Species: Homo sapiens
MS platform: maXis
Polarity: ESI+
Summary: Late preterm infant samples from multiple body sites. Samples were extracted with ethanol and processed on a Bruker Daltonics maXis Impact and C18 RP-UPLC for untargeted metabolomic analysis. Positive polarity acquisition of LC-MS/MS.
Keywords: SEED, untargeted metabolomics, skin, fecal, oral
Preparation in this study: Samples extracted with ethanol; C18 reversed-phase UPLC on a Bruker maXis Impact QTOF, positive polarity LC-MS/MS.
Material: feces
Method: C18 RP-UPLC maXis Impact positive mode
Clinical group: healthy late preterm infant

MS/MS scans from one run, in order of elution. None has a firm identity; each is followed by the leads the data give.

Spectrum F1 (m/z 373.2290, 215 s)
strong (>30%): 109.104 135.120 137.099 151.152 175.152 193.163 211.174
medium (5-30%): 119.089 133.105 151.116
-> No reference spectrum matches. Formula: undetermined. Precursor loses C6H10O5 to 211.174, C6H12O6 to 193.163.

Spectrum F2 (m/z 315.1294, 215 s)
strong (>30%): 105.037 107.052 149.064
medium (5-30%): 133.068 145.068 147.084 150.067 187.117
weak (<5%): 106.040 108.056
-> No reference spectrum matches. Formula candidates: C16H19N4OS+, score 0.29.

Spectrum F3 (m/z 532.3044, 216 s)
strong (>30%): 126.026 208.069 335.243 336.247 460.260 [C26H38NO4S+] 461.265 478.271 [C26H40NO5S+]
medium (5-30%): 281.231 317.234 353.254
-> Ion formula probably C26H46NO8S+.

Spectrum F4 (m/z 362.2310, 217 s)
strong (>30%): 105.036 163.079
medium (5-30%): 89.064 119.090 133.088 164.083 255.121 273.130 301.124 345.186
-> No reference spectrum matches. Formula: undetermined.

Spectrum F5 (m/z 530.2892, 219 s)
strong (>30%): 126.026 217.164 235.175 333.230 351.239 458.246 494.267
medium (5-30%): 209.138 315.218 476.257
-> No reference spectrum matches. Formula: undetermined. Precursor loses 2 H2O to 494.267, 3 H2O to 476.257.

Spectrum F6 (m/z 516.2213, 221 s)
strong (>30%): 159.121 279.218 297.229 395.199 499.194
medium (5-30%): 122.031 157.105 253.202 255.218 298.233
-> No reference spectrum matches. Formula candidates: C26H34N3O6S+, score 0.19. Precursor loses NH3 to 499.194.

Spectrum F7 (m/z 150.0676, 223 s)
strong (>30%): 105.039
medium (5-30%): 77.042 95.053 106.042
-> C7H8N3O+; most likely C7H7N3O as [M+H]+. No structure assigned. Much of the strong signal is not assigned to this ion.

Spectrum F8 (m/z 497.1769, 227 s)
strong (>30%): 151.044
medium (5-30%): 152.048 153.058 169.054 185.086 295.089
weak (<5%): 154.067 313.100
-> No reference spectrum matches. Formula candidates: C26H29N2O6S+, score 0.10.

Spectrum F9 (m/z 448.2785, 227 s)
strong (>30%): 89.063 133.091
medium (5-30%): 157.105 166.096 [C6H13N3NaO+] 177.117 213.167 [C16H21+] 225.168 [C17H21+] 233.085 277.105 [C13H18NaO5+] 425.239
-> Ion formula probably C22H39N3NaO5+. Another ion of the same compound would help confirm this.

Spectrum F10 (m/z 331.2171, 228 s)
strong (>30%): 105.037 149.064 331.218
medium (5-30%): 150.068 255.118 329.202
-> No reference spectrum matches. Formula candidates: C15H31N4O2S+, score 0.39.

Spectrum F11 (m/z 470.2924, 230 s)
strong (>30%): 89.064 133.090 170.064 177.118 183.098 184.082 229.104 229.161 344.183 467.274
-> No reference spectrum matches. Formula: undetermined.

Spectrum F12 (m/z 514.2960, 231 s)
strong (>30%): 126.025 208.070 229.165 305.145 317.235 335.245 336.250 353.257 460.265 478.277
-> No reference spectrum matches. Formula: undetermined. Precursor loses 2 H2O to 478.277, 3 H2O to 460.265.

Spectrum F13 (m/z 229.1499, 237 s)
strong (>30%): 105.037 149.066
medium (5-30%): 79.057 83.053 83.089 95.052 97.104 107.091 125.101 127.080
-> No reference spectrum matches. Formula: undetermined.

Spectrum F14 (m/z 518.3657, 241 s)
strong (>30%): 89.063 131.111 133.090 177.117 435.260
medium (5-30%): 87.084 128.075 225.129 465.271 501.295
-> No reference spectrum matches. Formula: undetermined.

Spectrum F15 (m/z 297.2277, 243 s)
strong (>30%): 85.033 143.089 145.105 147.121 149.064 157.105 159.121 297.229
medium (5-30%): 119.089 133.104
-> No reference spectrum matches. Formula: undetermined.

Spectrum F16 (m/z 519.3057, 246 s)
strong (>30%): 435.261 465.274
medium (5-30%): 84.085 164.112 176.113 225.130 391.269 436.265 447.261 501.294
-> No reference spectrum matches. Formula: undetermined. Precursor loses H2O to 501.294, 3 H2O to 465.274.

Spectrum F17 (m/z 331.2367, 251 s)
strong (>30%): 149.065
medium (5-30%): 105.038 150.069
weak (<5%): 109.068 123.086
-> Ion formula probably C17H32NO5+. What was isolated is the M+1 isotope of that ion.

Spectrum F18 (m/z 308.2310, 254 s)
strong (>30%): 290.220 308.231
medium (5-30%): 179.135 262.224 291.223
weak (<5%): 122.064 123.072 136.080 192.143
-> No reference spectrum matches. Formula: undetermined. Precursor loses H2O to 290.220, CH2O2 to 262.224.

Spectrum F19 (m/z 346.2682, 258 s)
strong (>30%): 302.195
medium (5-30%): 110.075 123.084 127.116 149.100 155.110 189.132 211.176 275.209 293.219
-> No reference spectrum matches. Formula: undetermined.

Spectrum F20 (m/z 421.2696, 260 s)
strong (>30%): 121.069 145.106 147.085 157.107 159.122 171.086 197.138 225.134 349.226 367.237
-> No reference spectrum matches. Formula: undetermined. Precursor loses 3 H2O to 367.237.

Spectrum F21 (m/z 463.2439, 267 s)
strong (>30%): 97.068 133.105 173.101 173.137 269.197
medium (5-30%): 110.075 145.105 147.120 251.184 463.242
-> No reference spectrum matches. Formula candidates: C28H35N2O2S+, score 0.09.

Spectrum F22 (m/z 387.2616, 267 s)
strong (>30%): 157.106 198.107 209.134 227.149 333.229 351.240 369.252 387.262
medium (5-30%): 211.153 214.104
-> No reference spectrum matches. Formula: undetermined. Precursor loses H2O to 369.252, 2 H2O to 351.240, 3 H2O to 333.229.

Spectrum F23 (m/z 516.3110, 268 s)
strong (>30%): 208.068 337.260 462.278 [C26H41NO4P+] 463.281
medium (5-30%): 126.025 159.122 161.137 213.168 [C16H21+] 227.147 [C16H19O+] 261.118
-> C26H47NO7P+; most likely C26H46NO7P as [M+H]+. No structure assigned. Class: Steroids and steroid derivatives.
Chance of each structure for C26H46NO7P [M+H]+: N-(2-phosphonoethyl)cholamide, CC(CCC(=O)NCCP(=O)(O)O)C1CCC2C3C(O)CC4CC(O)CCC4(C)C3CC(O)C12C: 0.43; CCP(=O)(O)ONC(=O)CCC(C)C1CCC2C3C(O)CC4CC(O)CCC4(C)C3CC(O)C12C: 0.15; not listed: 0.42

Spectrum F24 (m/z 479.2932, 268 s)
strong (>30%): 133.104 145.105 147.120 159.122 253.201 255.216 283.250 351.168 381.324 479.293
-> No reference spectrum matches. Formula: undetermined.

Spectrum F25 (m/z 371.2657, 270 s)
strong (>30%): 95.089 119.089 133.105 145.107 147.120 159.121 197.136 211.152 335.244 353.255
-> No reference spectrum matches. Formula candidates: C21H39O3S+, score 0.16. Precursor loses H2O to 353.255, 2 H2O to 335.244.

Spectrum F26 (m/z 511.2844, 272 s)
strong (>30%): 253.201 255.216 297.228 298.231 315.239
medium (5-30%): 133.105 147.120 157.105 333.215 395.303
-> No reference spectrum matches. Formula: undetermined.

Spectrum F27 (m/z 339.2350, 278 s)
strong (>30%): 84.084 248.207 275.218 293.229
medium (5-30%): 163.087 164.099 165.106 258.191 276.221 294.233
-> Ion formula probably C21H32NaO2+. Another ion of the same compound would help confirm this. Much of the strong signal is not assigned to this ion.

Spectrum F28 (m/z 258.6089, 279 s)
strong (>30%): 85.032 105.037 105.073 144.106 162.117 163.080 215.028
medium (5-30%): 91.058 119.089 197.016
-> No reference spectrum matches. Formula: undetermined.

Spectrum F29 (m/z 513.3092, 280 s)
strong (>30%): 513.309 [C26H45N2O6S+ (precursor)]
medium (5-30%): 85.032 119.089 [C6H15S+] 130.089 133.104 144.105 183.069 189.169 [C11H25S+] 203.184 [C12H27S+] 333.212
-> Ion formula probably C26H45N2O6S+.
Chance of each structure for C26H44N2O6S [M+H]+: CCCCCCCC=CC=CC=CC(CC(=O)OC(CC(=O)[O-])C[N+](C)(C)C)SCC(N)C(=O)O (in silico): 0.15; not listed: 0.85

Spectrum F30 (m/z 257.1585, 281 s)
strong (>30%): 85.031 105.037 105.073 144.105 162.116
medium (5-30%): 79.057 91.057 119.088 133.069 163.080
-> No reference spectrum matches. Formula: undetermined.

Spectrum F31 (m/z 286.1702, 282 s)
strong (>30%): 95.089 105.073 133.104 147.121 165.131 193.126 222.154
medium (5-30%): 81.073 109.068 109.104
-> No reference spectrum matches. Formula: undetermined. Precursor loses CH2O2 + H2O to 222.154.

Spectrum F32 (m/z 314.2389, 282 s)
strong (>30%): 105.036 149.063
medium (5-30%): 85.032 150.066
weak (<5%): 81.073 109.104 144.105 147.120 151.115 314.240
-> Ion formula probably C18H33O4+. What was isolated is the M+1 isotope of that ion.

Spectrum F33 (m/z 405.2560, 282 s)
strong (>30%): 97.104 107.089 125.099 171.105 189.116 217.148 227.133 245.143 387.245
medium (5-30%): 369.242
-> Ion formula probably C20H37O8+.

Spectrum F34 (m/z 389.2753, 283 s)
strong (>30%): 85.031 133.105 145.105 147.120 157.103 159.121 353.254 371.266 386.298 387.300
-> Ion formula probably C24H37O4+. This scan alone may not settle the call. Much of the strong signal is not assigned to this ion.
